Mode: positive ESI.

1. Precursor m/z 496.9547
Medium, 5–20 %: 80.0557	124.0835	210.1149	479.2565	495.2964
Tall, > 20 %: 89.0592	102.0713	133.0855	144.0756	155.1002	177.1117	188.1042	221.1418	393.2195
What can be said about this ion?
Fragments with one fitting formula: 144.0756 C5H10N3O2+, 89.0592 C4H9O2+. It comes off at 229 s.

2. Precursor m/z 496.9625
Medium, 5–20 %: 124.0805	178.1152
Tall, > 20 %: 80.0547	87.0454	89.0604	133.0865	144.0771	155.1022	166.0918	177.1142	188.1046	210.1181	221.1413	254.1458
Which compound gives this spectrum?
Fragments with one fitting formula: 89.0604 C4H9O2+. It comes off at 230 s.

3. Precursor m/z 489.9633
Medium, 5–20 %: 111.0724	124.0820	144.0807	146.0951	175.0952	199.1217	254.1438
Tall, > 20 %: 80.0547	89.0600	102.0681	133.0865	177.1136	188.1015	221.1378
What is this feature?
Fragments with one fitting formula: 144.0807 C10H10N+, 89.0600 C4H9O2+. It comes off at 230 s.

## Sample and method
Organism: Homo sapiens
Acquired on: maXis
Preparation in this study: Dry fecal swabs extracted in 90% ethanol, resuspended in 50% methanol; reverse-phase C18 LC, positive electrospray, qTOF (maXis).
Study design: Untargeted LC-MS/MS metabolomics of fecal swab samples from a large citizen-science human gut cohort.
Material: feces
Clinical group: unhealthy (not otherwise specified)
Extract: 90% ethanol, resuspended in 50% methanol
Project: AmericanGut3K dataset
MassIVE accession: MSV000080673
